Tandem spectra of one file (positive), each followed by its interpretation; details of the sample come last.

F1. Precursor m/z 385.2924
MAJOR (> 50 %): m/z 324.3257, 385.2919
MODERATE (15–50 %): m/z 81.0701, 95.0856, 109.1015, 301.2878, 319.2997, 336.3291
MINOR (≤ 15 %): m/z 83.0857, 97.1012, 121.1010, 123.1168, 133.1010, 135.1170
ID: Composition C20H42NaO5+; not identified further. Another ion of the same compound would help confirm this. It comes off at 655 s.

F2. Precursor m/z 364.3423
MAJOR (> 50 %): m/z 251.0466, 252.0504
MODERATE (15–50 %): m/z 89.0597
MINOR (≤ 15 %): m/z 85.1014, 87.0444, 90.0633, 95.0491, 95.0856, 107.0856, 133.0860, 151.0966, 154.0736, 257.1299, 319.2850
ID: Best ion formula, uncertain: C20H46NO4+. Much of the strong signal is not assigned to this ion. It comes off at 656 s.

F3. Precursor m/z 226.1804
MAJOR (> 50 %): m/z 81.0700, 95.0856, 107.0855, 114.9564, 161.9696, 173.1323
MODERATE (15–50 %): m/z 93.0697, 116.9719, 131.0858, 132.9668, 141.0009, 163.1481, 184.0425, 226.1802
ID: Ion C13H24NO2+, likely [M+H]+ of C13H23NO2; structure open. It comes off at 659 s.
Fragment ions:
m/z 226.1802 C13H24NO2+ (precursor)
m/z 173.1323 C13H17+
m/z 163.1481 C12H19+
m/z 131.0858 C10H11+
m/z 107.0855 C8H11+
m/z 95.0856 C7H11+
m/z 93.0697 C7H9+
m/z 81.0700 C6H9+

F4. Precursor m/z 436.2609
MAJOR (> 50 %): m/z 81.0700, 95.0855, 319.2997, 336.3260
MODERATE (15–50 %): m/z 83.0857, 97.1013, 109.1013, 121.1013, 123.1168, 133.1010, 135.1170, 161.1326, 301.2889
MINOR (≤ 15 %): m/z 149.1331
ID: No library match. Formula: undetermined. Small ions: 161.1326 C12H17+, 135.1170 C10H15+, 133.1010 C10H13+, 123.1168 C9H15+, 121.1013 C9H13+, 109.1013 C8H13+, 97.1013 C7H13+, 95.0855 C7H11+, 83.0857 C6H11+, 81.0700 C6H9+. It comes off at 669 s.

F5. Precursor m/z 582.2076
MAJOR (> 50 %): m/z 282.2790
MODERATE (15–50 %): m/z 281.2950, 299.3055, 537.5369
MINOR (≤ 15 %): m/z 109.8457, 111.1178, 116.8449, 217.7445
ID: Likely siloxane background ion. A better scan would help confirm this. It comes off at 672 s.

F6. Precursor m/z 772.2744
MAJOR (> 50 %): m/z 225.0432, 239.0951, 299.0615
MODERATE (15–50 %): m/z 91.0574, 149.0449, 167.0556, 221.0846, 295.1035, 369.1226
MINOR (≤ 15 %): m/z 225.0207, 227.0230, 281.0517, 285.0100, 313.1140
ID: Likely siloxane background ion. It comes off at 673 s.

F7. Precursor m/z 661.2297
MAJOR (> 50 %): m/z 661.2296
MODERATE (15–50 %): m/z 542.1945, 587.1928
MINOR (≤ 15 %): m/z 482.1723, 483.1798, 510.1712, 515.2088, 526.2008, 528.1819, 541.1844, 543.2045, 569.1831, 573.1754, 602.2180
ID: Best ion formula, uncertain: C37H33N4O8+. It comes off at 675 s.
Fragment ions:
m/z 661.2296 C37H33N4O8+ (precursor)
m/z 587.1928 C34H27N4O6+
m/z 573.1754 C33H25N4O6+
m/z 569.1831 C34H25N4O5+
m/z 526.2008 C35H28NO4+
m/z 515.2088 C32H27N4O3+
m/z 483.1798 C30H27O6+

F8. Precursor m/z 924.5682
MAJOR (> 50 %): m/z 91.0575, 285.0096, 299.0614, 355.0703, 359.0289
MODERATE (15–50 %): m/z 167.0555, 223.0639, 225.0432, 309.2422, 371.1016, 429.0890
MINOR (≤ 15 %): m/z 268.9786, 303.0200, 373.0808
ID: Likely siloxane background ion. It comes off at 680 s.

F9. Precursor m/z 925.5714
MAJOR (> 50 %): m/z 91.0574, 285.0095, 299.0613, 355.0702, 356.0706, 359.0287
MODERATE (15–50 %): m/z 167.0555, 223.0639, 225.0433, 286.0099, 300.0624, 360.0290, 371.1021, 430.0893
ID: Likely siloxane background ion. It comes off at 682 s.

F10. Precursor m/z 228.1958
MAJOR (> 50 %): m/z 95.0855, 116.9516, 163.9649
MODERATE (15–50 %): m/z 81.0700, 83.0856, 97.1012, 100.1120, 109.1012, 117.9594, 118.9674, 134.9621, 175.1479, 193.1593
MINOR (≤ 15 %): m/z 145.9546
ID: Composition C13H26NO2+; not identified further. Much of the strong signal is not assigned to this ion. It comes off at 688 s.

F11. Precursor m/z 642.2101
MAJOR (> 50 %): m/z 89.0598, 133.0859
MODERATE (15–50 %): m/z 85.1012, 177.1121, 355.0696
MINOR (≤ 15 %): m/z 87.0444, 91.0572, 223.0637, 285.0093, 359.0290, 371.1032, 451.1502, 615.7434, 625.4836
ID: Likely siloxane background ion. A better scan would help confirm this. It comes off at 692 s.

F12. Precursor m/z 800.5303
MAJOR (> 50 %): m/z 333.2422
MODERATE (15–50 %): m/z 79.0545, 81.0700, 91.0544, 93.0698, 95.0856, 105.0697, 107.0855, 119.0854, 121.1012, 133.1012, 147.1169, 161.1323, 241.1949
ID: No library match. Formula: undetermined. Small ions: 161.1323 C12H17+, 147.1169 C11H15+, 133.1012 C10H13+, 121.1012 C9H13+, 119.0854 C9H11+, 107.0855 C8H11+, 105.0697 C8H9+, 95.0856 C7H11+, 93.0698 C7H9+, 91.0544 C7H7+, 81.0700 C6H9+, 79.0545 C6H7+. Commonly read as 91.0544 (benzyl or tropylium), though other structures fit. It comes off at 693 s.

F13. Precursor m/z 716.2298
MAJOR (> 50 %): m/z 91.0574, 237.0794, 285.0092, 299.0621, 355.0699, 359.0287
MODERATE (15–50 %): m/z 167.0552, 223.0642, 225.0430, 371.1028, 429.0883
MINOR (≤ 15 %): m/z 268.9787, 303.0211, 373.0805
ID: Likely siloxane background ion. It comes off at 699 s.

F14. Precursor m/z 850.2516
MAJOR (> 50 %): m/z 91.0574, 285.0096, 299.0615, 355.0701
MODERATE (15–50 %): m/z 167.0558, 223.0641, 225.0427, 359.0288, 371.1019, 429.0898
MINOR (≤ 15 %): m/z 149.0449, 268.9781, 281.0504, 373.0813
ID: Likely siloxane background ion. It comes off at 721 s.

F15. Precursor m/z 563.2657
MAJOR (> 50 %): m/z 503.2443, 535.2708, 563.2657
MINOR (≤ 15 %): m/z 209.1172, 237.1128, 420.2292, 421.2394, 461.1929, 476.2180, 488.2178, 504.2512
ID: Best ion formula, uncertain: C34H35N4O4+. Class: Tetrapyrroles and derivatives. It comes off at 721 s.
Fragment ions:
m/z 563.2657 C34H35N4O4+ (precursor)
m/z 535.2708 C33H35N4O3+
m/z 503.2443 C32H31N4O2+
m/z 421.2394 C28H29N4+
m/z 209.1172 C12H17O3+
Structure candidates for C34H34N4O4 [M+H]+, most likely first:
C=CC1=C(C)c2cc3[nH]c(cc4nc(cc5[nH]c(cc1n2)c(C)c5CCC(=O)O)C(CCOC=O)=C4C)c(C)c3C=C (0.20)
other (0.80)

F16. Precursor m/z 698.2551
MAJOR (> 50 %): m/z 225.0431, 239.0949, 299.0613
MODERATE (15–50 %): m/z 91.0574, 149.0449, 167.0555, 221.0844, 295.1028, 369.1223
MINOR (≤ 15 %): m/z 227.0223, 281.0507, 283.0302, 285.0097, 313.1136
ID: Likely siloxane background ion. It comes off at 741 s.

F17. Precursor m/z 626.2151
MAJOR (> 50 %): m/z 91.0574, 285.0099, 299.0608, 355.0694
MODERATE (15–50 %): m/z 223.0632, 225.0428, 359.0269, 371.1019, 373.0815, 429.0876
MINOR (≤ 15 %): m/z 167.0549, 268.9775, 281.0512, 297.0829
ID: Likely siloxane background ion. It comes off at 745 s.

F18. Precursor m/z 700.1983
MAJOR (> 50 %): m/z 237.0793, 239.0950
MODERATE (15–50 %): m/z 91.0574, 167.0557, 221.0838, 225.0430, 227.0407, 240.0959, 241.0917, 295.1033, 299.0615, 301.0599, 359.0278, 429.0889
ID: Likely siloxane background ion. It comes off at 748 s.

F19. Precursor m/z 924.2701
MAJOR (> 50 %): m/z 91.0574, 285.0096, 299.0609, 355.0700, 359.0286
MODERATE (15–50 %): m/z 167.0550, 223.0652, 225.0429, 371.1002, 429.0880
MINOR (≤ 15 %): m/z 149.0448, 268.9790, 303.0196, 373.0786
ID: Likely siloxane background ion. It comes off at 755 s.

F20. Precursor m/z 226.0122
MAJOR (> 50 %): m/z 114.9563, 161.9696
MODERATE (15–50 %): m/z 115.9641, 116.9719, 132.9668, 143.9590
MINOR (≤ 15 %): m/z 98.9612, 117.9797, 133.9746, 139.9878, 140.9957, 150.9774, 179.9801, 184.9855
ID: Likely inorganic or metal-containing ion. It comes off at 760 s.

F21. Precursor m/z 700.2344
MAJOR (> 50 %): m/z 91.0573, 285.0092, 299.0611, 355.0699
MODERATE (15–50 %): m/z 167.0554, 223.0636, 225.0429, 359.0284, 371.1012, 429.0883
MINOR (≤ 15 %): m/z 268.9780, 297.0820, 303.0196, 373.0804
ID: Likely siloxane background ion. It comes off at 766 s.

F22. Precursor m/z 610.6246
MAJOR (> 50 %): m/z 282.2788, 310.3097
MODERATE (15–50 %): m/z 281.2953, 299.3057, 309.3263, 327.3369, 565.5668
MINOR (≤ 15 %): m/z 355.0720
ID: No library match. Formula candidates: C38H80N3O2+ 0.84. Top candidate: [M+H]+ of C38H79N3O2. If C38H80N3O2+: fragment formulas: 565.5668 C36H73N2O2+, 327.3369 C20H43N2O+, 310.3097 C20H40NO+, 309.3263 C20H41N2+, 299.3057 C18H39N2O+, 282.2788 C18H36NO+, 281.2953 C18H37N2+. Neutral losses: C2H7N to 565.5668. It comes off at 768 s.

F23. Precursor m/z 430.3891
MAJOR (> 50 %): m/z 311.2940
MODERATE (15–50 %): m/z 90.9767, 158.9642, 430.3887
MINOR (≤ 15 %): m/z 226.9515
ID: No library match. Formula candidates: C25H52NO4+ 0.36. It comes off at 784 s.

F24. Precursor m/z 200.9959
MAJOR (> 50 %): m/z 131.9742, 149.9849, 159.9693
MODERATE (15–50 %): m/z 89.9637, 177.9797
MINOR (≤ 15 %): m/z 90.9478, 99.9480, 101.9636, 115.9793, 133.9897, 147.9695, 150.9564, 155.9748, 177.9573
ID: Likely inorganic or metal-containing ion. It comes off at 788 s.

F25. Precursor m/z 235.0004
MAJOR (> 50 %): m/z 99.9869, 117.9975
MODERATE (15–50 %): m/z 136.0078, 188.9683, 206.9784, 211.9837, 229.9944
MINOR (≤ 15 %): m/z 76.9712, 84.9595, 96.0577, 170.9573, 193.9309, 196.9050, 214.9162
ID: Likely inorganic or metal-containing ion. It comes off at 789 s.

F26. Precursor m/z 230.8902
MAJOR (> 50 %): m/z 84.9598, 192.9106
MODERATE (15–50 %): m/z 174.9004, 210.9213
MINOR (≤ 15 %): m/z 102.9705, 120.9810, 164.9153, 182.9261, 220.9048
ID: Likely inorganic or metal-containing ion. It comes off at 790 s.

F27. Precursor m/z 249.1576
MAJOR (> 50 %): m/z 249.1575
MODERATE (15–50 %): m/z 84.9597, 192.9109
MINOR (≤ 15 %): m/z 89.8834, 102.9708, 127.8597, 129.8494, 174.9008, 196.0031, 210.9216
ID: Composition C12H22N2NaO2+; not identified further. Another ion of the same compound would help confirm this. It comes off at 816 s.

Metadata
Source given for the study: environmental samples
MS platform: Q Exactive
Sample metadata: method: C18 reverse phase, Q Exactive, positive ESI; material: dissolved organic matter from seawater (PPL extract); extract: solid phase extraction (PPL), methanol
Project: Lab ETNP 2017 and 2018
Tags: DOM, marine metabolomes
